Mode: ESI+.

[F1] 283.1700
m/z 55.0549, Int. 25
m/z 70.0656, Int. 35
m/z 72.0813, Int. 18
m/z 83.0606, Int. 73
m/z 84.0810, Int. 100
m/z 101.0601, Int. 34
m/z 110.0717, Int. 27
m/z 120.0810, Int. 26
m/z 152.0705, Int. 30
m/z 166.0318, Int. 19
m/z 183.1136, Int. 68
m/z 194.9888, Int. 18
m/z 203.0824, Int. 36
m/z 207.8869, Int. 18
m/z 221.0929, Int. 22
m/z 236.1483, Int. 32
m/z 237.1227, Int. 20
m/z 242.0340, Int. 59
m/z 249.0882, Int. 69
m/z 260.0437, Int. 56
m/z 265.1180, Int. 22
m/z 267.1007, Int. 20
By mass alone: 120.0810 C8H10N+, 101.0601 C5H9O2+, 84.0810 C5H10N+, 83.0606 C4H7N2+, 72.0813 C4H10N+, 70.0656 C4H8N+, 55.0549 C4H7+. Commonly read as 120.0810 (phenylalanine immonium), 84.0810 (lysine or pipecolate immonium), 70.0656 (proline immonium), though other structures fit. Retention 0.7 min.

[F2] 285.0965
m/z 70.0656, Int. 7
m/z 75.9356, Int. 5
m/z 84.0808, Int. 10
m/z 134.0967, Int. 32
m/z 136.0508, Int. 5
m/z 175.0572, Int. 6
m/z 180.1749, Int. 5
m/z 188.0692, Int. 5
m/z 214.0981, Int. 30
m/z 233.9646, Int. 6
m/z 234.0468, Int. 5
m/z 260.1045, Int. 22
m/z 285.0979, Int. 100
By mass alone: 134.0967 C9H12N+, 84.0808 C5H10N+, 70.0656 C4H8N+. Commonly read as 84.0808 (lysine or pipecolate immonium), 70.0656 (proline immonium), though other structures fit. Retention 2.1 min.

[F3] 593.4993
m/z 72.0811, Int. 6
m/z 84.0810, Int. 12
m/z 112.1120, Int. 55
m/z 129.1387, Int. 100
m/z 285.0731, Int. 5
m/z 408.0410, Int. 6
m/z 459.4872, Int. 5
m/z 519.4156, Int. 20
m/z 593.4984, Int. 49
[M+H]+ of C34H64N4O4; probably CC(CCC(=O)NCCCNCCCCNCCCN)C1CCC2C3C(O)CC4CC(O)CCC4(C)C3CC(O)C12C or a near isomer. Class: Steroids and steroid derivatives. Retention 3.7 min.
Annotated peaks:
- m/z 72.0811 C4H10N+
- m/z 84.0810 C5H10N+
- m/z 112.1120 C7H14N+
- m/z 129.1387 C7H17N2+
- m/z 519.4156 C31H55N2O4+ (C3H10N2 lost)
- m/z 593.4984 C34H65N4O4+ precursor
Ranked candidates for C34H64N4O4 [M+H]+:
- CC(CCC(=O)NCCCNCCCCNCCCN)C1CCC2C3C(O)CC4CC(O)CCC4(C)C3CC(O)C12C, p=18%
- CC(CCC(=O)NCCCNCCCCNCCCN)C1C(O)CC2C3C(O)CC4CC(O)CCC4(C)C3CCC21C (in silico), p=10%
- CC(CCC(=O)NCCCNCCCCNCCCN)C1CCC2C3C(O)C(O)C4CC(O)CCC4(C)C3CCC12C (in silico), p=6%
- CC(CCC(=O)O)C1CCC2C3C(O)CC4CC(NCCCNCCCCNCCCN)CCC4(C)C3CC(O)C12C, p=3%
- not listed, p=63%

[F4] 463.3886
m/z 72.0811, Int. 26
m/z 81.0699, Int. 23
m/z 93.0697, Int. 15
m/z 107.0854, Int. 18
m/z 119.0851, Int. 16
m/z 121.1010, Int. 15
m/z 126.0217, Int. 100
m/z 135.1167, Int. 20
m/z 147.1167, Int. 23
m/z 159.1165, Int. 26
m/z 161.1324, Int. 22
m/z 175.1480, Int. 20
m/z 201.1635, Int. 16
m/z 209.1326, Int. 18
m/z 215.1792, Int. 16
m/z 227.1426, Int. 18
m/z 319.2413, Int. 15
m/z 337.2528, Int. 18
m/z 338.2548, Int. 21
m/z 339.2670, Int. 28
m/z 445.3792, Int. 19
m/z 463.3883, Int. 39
C28H51N2O3+; most likely C28H50N2O3 as [M+H]+. No structure assigned. Retention 4.1 min.
Annotated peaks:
- m/z 72.0811 C4H10N+
- m/z 81.0699 C6H9+
- m/z 93.0697 C7H9+
- m/z 107.0854 C8H11+
- m/z 119.0851 C9H11+
- m/z 121.1010 C9H13+
- m/z 135.1167 C10H15+
- m/z 147.1167 C11H15+
- m/z 159.1165 C12H15+
- m/z 161.1324 C12H17+
- m/z 175.1480 C13H19+
- m/z 201.1635 C15H21+
- m/z 209.1326 C16H17+
- m/z 215.1792 C16H23+
- m/z 227.1426 C16H19O+
- m/z 338.2548 C19H34N2O3+•
- m/z 445.3792 C28H49N2O2+ (H2O lost)
- m/z 463.3883 C28H51N2O3+ precursor
Ranked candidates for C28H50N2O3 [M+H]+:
- CC(CCC(=O)NCCCCN)C1CCC2C3CC(O)C4CC(O)CCC4(C)C3CCC12C (in silico), p=16%
- not listed, p=84%

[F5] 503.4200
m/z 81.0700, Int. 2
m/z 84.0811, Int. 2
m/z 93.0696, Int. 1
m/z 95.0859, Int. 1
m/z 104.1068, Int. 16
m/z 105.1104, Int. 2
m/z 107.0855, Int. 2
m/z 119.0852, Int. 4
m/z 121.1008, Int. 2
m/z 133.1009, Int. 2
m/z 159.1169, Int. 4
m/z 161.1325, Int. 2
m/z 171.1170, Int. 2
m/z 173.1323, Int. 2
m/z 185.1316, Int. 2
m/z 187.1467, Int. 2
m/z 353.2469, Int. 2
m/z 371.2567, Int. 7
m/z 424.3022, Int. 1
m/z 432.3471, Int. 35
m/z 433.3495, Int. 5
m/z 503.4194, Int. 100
Tentative composition C31H55N2O3+. Another ion of the same compound would help confirm this. Retention 4.2 min.
Annotated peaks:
- m/z 81.0700 C6H9+
- m/z 84.0811 C5H10N+
- m/z 93.0696 C7H9+
- m/z 95.0859 C7H11+
- m/z 104.1068 C5H14NO+
- m/z 107.0855 C8H11+
- m/z 119.0852 C9H11+
- m/z 121.1008 C9H13+
- m/z 133.1009 C10H13+
- m/z 159.1169 C12H15+
- m/z 161.1325 C12H17+
- m/z 171.1170 C13H15+
- m/z 173.1323 C13H17+
- m/z 185.1316 C14H17+
- m/z 432.3471 C27H46NO3+ (C4H9N lost)
- m/z 503.4194 C31H55N2O3+ precursor

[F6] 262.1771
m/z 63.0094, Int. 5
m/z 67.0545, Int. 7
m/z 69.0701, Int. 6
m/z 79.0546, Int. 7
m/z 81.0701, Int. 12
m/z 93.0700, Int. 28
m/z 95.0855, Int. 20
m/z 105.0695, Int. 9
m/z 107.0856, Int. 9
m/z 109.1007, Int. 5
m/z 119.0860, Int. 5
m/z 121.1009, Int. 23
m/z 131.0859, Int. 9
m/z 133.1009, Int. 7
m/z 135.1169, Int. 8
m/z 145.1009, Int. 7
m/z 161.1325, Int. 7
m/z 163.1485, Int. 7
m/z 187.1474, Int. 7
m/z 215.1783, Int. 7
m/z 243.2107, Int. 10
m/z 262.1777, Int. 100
Tentative composition C14H25NNaO2+. Another ion of the same compound would help confirm this. Retention 4.9 min.
Annotated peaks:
- m/z 63.0094 C4HN+•
- m/z 67.0545 C5H7+
- m/z 69.0701 C5H9+
- m/z 79.0546 C6H7+
- m/z 81.0701 C6H9+
- m/z 93.0700 C7H9+
- m/z 95.0855 C7H11+
- m/z 105.0695 C8H9+
- m/z 107.0856 C8H11+
- m/z 109.1007 C8H13+
- m/z 119.0860 C9H11+
- m/z 121.1009 C9H13+
- m/z 131.0859 C10H11+
- m/z 133.1009 C10H13+
- m/z 135.1169 C10H15+
- m/z 145.1009 C11H13+
- m/z 161.1325 C12H17+
- m/z 163.1485 C12H19+ (C2H6NNaO2 lost)
- m/z 187.1474 C14H19+ (H6NNaO2 lost)
- m/z 262.1777 C14H25NNaO2+ precursor

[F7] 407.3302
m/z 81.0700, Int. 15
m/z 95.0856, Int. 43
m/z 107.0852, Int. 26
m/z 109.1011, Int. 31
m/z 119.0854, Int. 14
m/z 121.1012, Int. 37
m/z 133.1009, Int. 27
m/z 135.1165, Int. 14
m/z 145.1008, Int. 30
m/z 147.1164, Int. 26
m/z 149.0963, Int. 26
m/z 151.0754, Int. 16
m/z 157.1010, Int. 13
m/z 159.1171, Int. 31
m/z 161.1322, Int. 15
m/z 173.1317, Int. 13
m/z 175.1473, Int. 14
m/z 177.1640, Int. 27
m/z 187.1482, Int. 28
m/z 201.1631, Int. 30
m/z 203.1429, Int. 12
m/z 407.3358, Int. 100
Candidate ion formulas, none certain: C29H43O+ (96% of fragment height). Under C29H43O+: peaks explained: 203.1429 C14H19O+, 201.1631 C15H21+, 187.1482 C14H19+, 177.1640 C13H21+, 175.1473 C13H19+, 173.1317 C13H17+, 161.1322 C12H17+, 159.1171 C12H15+, 157.1010 C12H13+, 149.0963 C10H13O+, 147.1164 C11H15+, 145.1008 C11H13+, 135.1165 C10H15+, 133.1009 C10H13+, 121.1012 C9H13+, 119.0854 C9H11+, 109.1011 C8H13+, 107.0852 C8H11+, 95.0856 C7H11+, 81.0700 C6H9+. Retention 6.3 min.

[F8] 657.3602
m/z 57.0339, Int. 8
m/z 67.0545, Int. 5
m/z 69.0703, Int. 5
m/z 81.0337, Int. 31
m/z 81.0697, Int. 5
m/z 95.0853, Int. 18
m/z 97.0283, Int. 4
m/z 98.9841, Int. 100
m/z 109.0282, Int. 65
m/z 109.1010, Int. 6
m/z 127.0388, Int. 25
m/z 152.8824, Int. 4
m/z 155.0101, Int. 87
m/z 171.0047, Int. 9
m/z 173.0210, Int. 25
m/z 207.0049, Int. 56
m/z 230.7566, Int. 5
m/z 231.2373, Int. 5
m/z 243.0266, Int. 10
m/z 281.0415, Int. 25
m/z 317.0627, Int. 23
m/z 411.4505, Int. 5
By mass alone: 127.0388 C6H7O3+, 109.1010 C8H13+, 109.0282 C6H5O2+, 95.0853 C7H11+, 81.0337 C5H5O+, 57.0339 C3H5O+. Candidate ion formulas, none certain: C30H58O13P+ (93% of fragment height). Retention 6.6 min.

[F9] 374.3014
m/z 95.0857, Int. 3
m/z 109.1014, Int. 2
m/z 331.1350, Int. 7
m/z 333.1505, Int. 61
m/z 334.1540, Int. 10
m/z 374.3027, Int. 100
Tentative composition C22H41NNaO2+. Another ion of the same compound would help confirm this. Retention 7.5 min.

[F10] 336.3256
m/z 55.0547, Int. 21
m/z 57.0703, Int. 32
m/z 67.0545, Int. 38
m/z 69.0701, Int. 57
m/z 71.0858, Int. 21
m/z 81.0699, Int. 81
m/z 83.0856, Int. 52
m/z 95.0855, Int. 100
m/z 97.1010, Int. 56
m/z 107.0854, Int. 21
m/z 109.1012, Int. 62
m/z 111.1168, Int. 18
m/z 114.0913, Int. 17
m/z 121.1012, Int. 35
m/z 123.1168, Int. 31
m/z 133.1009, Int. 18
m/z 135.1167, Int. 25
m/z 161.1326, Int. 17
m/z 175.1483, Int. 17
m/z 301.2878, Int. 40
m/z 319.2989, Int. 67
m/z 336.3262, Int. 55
A weak lead: FA 22:2 amide, C22H41NO, [M+H]+. Retention 8.0 min.
Annotated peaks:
- m/z 55.0547 C4H7+
- m/z 57.0703 C4H9+
- m/z 67.0545 C5H7+
- m/z 69.0701 C5H9+
- m/z 71.0858 C5H11+
- m/z 81.0699 C6H9+
- m/z 83.0856 C6H11+
- m/z 95.0855 C7H11+
- m/z 97.1010 C7H13+
- m/z 107.0854 C8H11+
- m/z 109.1012 C8H13+
- m/z 111.1168 C8H15+
- m/z 114.0913 C6H12NO+
- m/z 121.1012 C9H13+
- m/z 123.1168 C9H15+
- m/z 133.1009 C10H13+
- m/z 135.1167 C10H15+
- m/z 161.1326 C12H17+
- m/z 175.1483 C13H19+
- m/z 301.2878 C22H37+ (H2O + NH3 lost)
- m/z 319.2989 C22H39O+ (NH3 lost)
- m/z 336.3262 C22H42NO+ precursor

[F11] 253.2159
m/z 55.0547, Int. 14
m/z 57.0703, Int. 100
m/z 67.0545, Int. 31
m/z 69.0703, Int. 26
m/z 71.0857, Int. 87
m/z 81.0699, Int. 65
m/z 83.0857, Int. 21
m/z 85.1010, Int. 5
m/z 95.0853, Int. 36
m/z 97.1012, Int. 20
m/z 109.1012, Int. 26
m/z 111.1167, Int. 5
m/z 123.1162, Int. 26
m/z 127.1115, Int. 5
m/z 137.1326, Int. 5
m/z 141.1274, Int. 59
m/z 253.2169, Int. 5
[M+H-H2O]+ of C16H30O3; a weak lead is 5-Oxohexadecanoic acid, CCCCCCCCCCCC(=O)CCCC(=O)O or something close to it. Class: Fatty Acyls. Retention 8.1 min.
Annotated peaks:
- m/z 55.0547 C4H7+
- m/z 57.0703 C4H9+
- m/z 67.0545 C5H7+
- m/z 69.0703 C5H9+
- m/z 71.0857 C5H11+
- m/z 81.0699 C6H9+
- m/z 83.0857 C6H11+
- m/z 85.1010 C6H13+
- m/z 95.0853 C7H11+
- m/z 97.1012 C7H13+
- m/z 109.1012 C8H13+
- m/z 111.1167 C8H15+
- m/z 123.1162 C9H15+
- m/z 127.1115 C8H15O+
- m/z 137.1326 C10H17+
- m/z 141.1274 C9H17O+
- m/z 253.2169 C16H29O2+ precursor
Ranked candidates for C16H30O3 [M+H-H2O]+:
- 5-Oxohexadecanoic acid, CCCCCCCCCCCC(=O)CCCC(=O)O, p=26%
- not listed, p=74%

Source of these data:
Organism: Mus musculus
Acquired on: Q Exactive
Material: stool
Method: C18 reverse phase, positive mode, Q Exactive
Time: pre sleep deprivation
Strain: C57BL/6N
Treatment: MV
Latitude and longitude as deposited: 42.06 N, 87.67 W
Sleep: ad libitum
Extract: methanol-water (1:1)
Dataset: ONR Primary - Stool
Tags: sleep, GNPS, ONR, Stool, Metabolomics
